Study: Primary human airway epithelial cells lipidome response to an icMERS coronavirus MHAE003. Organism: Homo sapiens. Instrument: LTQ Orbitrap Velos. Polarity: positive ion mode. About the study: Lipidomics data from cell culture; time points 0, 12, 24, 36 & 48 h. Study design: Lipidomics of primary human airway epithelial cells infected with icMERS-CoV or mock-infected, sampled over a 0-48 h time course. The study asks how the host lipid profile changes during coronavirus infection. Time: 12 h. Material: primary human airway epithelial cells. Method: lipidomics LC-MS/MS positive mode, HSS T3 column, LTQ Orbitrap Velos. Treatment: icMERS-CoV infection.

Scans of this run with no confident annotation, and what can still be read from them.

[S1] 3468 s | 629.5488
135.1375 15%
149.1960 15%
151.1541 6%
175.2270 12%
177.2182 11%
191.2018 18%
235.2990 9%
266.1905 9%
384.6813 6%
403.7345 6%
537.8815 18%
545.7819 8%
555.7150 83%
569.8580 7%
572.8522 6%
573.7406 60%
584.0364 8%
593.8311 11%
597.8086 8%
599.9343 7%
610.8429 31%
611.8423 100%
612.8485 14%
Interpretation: The ion is C41H73O4+. This scan alone may not settle the call.

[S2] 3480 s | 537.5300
281.2955 23% <C18H37N2+>
282.2794 100% <C18H36NO+>
299.3057 37% <C18H39N2O+>
Interpretation: Likely N-[2-(hexadecanoylamino)ethyl]hexadecanamide, CCCCCCCCCCCCCCCC(=O)NCCNC(=O)CCCCCCCCCCCCCCC or a close isomer (C34H68N2O2, [M+H]+).
Chance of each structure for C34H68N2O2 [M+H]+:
- 0.73 N-[2-(hexadecanoylamino)ethyl]hexadecanamide, CCCCCCCCCCCCCCCC(=O)NCCNC(=O)CCCCCCCCCCCCCCC
- 0.04 2-hexyl-N-[2-(2-hexyldecanoylamino)ethyl]decanamide, CCCCCCCCC(CCCCCC)C(=O)NCCNC(=O)C(CCCCCC)CCCCCCCC
- 0.23 something else

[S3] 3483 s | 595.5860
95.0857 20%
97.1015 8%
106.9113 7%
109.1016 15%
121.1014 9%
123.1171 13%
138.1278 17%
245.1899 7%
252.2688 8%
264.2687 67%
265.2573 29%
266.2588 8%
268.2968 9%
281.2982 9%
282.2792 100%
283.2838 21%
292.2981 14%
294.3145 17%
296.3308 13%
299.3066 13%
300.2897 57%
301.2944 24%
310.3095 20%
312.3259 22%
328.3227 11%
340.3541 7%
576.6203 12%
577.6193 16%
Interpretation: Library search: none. No formula scored well. Small ions: 138.1278 C9H16N+, 123.1171 C9H15+, 121.1014 C9H13+, 109.1016 C8H13+, 97.1015 C7H13+, 95.0857 C7H11+.

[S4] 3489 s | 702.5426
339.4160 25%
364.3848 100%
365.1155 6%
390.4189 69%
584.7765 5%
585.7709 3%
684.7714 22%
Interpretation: The ion is C39H77NO7P+. This scan alone may not settle the call. Some main peaks are unassigned, so the spectrum may be mixed.

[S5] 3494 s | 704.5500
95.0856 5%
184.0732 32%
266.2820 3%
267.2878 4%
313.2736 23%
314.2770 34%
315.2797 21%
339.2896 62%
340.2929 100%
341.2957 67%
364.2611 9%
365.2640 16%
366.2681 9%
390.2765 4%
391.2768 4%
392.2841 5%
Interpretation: Tentative composition C39H77NO7P+. What was isolated is the M+2 isotope of that ion.

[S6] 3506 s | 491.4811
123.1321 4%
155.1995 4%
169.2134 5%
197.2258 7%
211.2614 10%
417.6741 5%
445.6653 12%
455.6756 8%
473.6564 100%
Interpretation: Tentative composition C33H63O2+. This scan alone may not settle the call. Some main peaks are unassigned, so the spectrum may be mixed.

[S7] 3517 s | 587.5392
91.0542 15% <C7H7+>
93.0698 35% <C7H9+>
95.0489 7% <C6H7O+>
95.0856 100% <C7H11+>
96.0887 13%
97.0648 21% <C6H9O+>
97.1013 30% <C7H13+>
105.0698 16% <C8H9+>
107.0856 31% <C8H11+>
108.0888 9%
109.1011 45% <C8H13+>
110.1045 8%
111.1167 7% <C8H15+>
119.0855 21% <C9H11+>
121.1011 47% <C9H13+>
122.1042 12%
123.0802 13% <C8H11O+>
123.1170 20% <C9H15+>
133.1010 19% <C10H13+>
135.1166 30% <C10H15+>
136.1202 8%
137.0965 8% <C9H13O+>
137.1324 6% <C10H17+>
147.1158 11%
149.1323 11% <C11H17+>
306.2877 8%
570.5280 10%
587.5399 12% <C39H71O3+ precursor>
Interpretation: Tentative composition C39H71O3+.

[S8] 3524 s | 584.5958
282.3153 3%
296.3312 25% <C20H42N+>
299.3185 17%
310.3105 3%
312.3268 3%
324.3624 4% <C22H46N+>
328.3209 4% <C20H42NO2+>
352.3938 31% <C24H50N+>
366.4099 11% <C25H52N+>
370.3679 4% <C23H48NO2+>
380.4241 6% <C26H54N+>
384.3828 3%
394.4382 4%
398.3996 53% <C25H52NO2+>
408.4566 3%
412.4151 86% <C26H54NO2+>
426.4309 20% <C27H56NO2+>
440.4463 15% <C28H58NO2+>
454.4619 6% <C29H60NO2+>
468.4773 6% <C30H62NO2+>
482.4929 6% <C31H64NO2+>
496.5095 5% <C32H66NO2+>
510.5242 5% <C33H68NO2+>
524.5397 6% <C34H70NO2+>
538.5556 6% <C35H72NO2+>
550.5919 8%
566.5871 22% <C37H76NO2+>
584.5975 100% <C37H78NO3+ precursor>
Interpretation: Tentative composition C37H78NO3+. This scan alone may not settle the call.

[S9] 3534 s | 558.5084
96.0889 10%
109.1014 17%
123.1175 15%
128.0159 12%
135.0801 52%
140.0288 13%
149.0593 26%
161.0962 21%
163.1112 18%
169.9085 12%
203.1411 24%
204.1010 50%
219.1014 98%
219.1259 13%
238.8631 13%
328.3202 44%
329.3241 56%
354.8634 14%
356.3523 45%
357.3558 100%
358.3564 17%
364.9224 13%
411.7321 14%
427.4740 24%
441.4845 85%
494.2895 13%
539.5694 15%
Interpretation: Tentative composition C33H68NO5+.

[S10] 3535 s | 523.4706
95.0857 86% <C7H11+>
97.1013 25% <C7H13+>
109.1013 57% <C8H13+>
111.1169 15% <C8H15+>
123.1169 33% <C9H15+>
125.1325 4% <C9H17+>
137.1324 14% <C10H17+>
151.1482 4% <C11H19+>
193.1951 4% <C14H25+>
211.2054 24% <C14H27O+>
221.2262 4% <C16H29+>
239.2369 16% <C16H31O+>
523.4729 100% <C33H63O4+ precursor>
Interpretation: Tentative composition C33H63O4+.

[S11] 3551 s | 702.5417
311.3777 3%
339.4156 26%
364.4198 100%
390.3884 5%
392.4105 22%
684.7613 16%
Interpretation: Tentative composition C39H77NO7P+. Some main peaks are unassigned, so the spectrum may be mixed.

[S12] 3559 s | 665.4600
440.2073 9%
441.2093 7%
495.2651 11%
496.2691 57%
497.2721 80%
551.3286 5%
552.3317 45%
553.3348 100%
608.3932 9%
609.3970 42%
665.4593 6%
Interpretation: Tentative composition C42H64O4P+. What was isolated is the M+2 isotope of that ion.

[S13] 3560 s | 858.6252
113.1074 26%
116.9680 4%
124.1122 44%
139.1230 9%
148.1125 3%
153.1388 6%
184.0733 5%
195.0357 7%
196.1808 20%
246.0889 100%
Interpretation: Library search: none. No formula scored well. Small ions: 153.1388 C9H17N2+, 139.1230 C8H15N2+, 124.1122 C8H14N+, 113.1074 C6H13N2+.

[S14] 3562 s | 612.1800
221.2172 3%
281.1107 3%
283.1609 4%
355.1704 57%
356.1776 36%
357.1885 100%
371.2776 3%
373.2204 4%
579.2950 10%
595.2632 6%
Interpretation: Likely siloxane background ion. This scan alone may not settle the call.

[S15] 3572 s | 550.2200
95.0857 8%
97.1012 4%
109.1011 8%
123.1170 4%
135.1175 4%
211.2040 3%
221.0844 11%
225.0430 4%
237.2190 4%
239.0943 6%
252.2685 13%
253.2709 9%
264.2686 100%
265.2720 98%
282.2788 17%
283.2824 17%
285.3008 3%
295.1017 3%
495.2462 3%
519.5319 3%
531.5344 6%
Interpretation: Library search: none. No formula scored well. Small ions: 109.1011 C8H13+, 95.0857 C7H11+.

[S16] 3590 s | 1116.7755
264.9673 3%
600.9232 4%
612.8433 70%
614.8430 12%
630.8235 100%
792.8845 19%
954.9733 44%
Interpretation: Tentative composition C60H110NO17+. This scan alone may not settle the call. Some main peaks are unassigned, so the spectrum may be mixed.

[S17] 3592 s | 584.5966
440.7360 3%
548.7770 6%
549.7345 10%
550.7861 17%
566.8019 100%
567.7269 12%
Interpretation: Likely inorganic or metal-containing ion.

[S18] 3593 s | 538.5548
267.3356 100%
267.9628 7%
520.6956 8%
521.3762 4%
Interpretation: The ion is C35H72NO2+. This scan alone may not settle the call. Some main peaks are unassigned, so the spectrum may be mixed.

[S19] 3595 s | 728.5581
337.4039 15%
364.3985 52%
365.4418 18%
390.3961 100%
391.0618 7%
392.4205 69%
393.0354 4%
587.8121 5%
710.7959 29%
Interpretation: The ion is C41H79NO7P+. This scan alone may not settle the call. Some main peaks are unassigned, so the spectrum may be mixed.
